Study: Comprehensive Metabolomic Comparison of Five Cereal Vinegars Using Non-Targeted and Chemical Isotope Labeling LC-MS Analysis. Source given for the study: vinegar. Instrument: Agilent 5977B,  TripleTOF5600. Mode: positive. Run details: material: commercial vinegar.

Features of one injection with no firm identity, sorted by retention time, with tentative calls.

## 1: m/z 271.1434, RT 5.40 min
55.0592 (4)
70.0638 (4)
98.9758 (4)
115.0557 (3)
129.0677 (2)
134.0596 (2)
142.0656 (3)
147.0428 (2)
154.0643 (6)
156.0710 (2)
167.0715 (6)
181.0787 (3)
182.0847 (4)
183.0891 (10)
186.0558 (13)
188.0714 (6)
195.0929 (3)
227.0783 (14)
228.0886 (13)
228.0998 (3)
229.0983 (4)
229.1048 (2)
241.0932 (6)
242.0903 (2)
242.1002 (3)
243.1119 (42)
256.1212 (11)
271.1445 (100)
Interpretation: Ion C16H19N2O2+, likely [M+H]+ of C16H18N2O2; structure open.
Peak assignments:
- 271.1445 C16H19N2O2+ precursor
- 256.1212 C15H16N2O2+•
- 243.1119 C14H15N2O2+ (loss of C2H4)
- 229.0983 C13H13N2O2+ (loss of C3H6)
- 228.0886 C13H12N2O2+•
- 195.0929 C13H11N2+ (loss of C3H8O2)
- 188.0714 C11H10NO2+ (loss of C5H9N)
- 186.0558 C11H8NO2+ (loss of C5H11N)
- 142.0656 C10H8N+ (loss of C6H11NO2)
- 134.0596 C8H8NO+ (loss of C8H11NO)
- 115.0557 C9H7+ (loss of C7H12N2O2)

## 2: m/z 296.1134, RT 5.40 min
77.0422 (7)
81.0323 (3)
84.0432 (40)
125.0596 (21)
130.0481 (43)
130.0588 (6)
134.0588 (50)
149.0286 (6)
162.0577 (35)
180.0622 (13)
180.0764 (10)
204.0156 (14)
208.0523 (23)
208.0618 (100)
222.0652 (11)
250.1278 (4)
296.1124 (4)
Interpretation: No confident formula. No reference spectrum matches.

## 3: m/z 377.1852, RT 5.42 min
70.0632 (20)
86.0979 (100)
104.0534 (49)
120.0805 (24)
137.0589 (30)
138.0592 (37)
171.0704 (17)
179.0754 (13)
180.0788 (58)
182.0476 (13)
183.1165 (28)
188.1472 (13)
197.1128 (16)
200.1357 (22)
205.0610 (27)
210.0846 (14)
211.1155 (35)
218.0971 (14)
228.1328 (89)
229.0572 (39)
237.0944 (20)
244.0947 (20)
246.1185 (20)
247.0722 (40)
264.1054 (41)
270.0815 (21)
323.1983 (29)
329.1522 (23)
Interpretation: By mass alone: 120.0805 C8H10N+. No confident formula. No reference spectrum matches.

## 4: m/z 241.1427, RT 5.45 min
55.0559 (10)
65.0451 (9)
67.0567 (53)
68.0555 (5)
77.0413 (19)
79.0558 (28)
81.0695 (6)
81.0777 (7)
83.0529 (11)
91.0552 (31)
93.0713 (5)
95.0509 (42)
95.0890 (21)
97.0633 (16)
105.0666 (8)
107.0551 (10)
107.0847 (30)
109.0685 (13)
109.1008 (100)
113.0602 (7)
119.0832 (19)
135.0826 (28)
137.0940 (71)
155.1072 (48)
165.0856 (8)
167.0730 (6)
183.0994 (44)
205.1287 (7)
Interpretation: Tentative composition C13H21O4+. This scan alone may not settle the call. Some main peaks are unassigned, so the spectrum may be mixed.

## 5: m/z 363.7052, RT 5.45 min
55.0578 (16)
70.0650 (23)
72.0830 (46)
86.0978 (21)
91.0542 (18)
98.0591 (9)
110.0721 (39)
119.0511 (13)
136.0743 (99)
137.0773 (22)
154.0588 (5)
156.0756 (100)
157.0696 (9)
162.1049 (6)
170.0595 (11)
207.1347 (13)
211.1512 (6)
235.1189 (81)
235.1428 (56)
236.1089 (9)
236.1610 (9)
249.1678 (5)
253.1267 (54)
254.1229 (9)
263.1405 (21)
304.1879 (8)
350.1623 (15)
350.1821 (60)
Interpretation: By mass alone: 91.0542 C7H7+, 86.0978 C5H12N+, 70.0650 C4H8N+. No confident formula. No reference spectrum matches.

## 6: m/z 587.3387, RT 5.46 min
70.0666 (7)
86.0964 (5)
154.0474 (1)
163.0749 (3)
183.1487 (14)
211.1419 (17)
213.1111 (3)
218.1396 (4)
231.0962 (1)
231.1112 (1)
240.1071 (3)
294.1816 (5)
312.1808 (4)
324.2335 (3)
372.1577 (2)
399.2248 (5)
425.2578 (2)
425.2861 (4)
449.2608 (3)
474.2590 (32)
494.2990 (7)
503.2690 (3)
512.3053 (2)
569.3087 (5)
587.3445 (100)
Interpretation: Precursor loses C6H10O5 to 425.2861. By mass alone: 86.0964 C5H12N+. No confident formula. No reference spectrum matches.

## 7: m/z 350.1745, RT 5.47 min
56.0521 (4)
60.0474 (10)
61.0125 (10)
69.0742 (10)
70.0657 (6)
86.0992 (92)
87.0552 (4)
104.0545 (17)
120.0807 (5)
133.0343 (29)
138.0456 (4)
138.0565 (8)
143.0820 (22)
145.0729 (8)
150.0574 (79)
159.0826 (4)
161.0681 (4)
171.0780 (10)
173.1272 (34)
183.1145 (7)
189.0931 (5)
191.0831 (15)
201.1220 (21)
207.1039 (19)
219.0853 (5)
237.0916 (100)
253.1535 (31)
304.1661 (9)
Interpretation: Tentative composition C14H28N3O5S+. This spectrum alone may not be enough to confirm it.

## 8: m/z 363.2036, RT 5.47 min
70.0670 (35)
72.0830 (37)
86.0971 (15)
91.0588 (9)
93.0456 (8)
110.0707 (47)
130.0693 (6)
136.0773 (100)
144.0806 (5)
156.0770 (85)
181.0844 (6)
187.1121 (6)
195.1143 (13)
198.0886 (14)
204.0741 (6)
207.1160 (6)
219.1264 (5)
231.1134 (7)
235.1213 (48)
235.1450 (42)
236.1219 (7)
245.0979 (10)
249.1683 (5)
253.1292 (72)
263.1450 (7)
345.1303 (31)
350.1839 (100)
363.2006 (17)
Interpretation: By mass alone: 144.0806 C10H10N+, 86.0971 C5H12N+. No confident formula. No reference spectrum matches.

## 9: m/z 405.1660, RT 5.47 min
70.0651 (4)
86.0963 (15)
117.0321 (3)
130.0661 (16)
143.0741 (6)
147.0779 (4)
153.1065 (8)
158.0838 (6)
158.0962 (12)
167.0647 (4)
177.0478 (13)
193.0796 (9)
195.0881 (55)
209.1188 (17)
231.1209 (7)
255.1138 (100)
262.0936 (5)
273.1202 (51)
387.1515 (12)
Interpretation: By mass alone: 130.0661 C9H8N+, 86.0963 C5H12N+. No confident formula. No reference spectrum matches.

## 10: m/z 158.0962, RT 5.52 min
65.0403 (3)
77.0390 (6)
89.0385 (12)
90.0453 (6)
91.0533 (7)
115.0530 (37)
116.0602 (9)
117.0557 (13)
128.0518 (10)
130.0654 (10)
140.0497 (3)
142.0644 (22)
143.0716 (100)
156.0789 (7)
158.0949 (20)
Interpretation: Composition C11H12N+; not identified further. Possibly formed in the source.

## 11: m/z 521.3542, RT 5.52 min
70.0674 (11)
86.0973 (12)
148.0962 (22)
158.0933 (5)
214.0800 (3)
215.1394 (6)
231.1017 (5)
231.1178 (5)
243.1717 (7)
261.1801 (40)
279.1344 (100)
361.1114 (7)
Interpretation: Tentative composition C24H49N4O8+. This ion alone may not settle the call.
Peak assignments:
- 279.1344 C14H19N2O4+
- 261.1801 C12H25N2O4+
- 243.1717 C12H23N2O3+
- 231.1178 C18H15+
- 231.1017 C14H15O3+
- 215.1394 C10H19N2O3+
- 158.0933 C6H12N3O2+
- 86.0973 C5H12N+

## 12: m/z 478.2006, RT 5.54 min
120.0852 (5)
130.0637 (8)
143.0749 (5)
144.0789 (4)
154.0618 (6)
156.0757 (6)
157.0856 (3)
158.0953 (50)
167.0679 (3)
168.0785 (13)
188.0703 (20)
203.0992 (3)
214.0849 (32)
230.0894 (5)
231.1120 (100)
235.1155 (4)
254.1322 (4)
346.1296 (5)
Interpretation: Ranked ion formulas (unconfirmed): C23H32N3O6S+ (92% of fragment height). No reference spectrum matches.

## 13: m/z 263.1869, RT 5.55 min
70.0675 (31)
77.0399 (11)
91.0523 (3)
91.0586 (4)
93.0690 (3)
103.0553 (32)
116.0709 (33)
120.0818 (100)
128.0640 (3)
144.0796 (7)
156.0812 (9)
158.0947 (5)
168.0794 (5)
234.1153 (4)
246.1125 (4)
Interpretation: By mass alone: 120.0818 C8H10N+. No confident formula. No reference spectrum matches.

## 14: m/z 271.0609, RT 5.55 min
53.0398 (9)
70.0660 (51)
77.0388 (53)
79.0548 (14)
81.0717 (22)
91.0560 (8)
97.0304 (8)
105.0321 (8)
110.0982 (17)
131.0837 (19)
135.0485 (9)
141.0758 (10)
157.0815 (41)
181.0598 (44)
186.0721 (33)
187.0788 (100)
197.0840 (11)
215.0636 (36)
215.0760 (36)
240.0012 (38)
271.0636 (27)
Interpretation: By mass alone: 77.0388 C6H5+, 70.0660 C4H8N+, 53.0398 C4H5+. No confident formula. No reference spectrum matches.

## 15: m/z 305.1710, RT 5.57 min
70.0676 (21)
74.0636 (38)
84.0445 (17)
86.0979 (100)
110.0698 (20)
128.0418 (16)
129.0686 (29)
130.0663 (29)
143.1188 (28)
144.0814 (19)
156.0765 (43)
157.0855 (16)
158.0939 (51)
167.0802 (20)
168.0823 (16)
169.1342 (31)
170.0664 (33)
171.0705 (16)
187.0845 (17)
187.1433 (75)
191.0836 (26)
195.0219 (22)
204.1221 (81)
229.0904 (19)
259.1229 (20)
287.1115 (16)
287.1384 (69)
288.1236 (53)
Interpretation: Precursor loses C6H10O5 to 143.1188. By mass alone: 144.0814 C10H10N+, 143.1188 C7H15N2O+, 130.0663 C9H8N+, 84.0445 C4H6NO+. No confident formula. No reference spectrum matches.

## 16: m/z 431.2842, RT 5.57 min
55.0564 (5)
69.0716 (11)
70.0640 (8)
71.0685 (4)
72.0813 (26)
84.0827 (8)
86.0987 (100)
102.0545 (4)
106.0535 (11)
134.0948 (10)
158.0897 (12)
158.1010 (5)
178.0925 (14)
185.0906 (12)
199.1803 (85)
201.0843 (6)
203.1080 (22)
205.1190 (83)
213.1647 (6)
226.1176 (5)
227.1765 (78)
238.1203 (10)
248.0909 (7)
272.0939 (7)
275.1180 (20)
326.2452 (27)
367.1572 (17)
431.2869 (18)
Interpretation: Ion C20H39N4O6+, likely [M+H]+ of C20H38N4O6; structure open.
Peak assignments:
- 431.2869 C20H39N4O6+ precursor
- 326.2452 C17H32N3O3+ (loss of C3H7NO3)
- 238.1203 C13H18O4+•
- 227.1765 C12H23N2O2+
- 213.1647 C16H21+
- 205.1190 C8H17N2O4+
- 203.1080 C13H15O2+
- 199.1803 C11H23N2O+
- 106.0535 C6H6N2+•
- 102.0545 C4H8NO2+
- 72.0813 C4H10N+

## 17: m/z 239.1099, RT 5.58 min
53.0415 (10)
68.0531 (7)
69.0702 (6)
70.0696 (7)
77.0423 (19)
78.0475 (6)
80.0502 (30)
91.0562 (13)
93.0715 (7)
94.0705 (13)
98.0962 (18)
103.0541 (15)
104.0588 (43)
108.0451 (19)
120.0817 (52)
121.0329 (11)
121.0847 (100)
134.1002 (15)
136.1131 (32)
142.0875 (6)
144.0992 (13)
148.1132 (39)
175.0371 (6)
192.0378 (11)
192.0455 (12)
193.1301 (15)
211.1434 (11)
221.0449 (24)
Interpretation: Composition C12H16NO4+; not identified further. What was isolated is the M+1 isotope of that ion.

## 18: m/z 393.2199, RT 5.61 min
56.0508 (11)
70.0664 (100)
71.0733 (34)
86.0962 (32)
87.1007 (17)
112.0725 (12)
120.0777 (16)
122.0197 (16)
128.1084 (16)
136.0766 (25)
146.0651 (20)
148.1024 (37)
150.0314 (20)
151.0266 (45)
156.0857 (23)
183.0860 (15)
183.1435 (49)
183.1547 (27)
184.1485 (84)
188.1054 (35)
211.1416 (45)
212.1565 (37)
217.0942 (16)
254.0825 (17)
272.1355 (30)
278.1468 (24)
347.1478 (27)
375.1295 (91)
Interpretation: Tentative composition C20H30N3O5+. What was isolated is the M+1 isotope of that ion.

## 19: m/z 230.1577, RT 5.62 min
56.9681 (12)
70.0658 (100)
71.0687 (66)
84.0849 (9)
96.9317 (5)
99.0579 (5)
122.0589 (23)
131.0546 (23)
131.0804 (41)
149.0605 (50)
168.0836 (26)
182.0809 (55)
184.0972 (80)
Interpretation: Tentative composition C11H21N2O3+. What was isolated is the M+1 isotope of that ion.
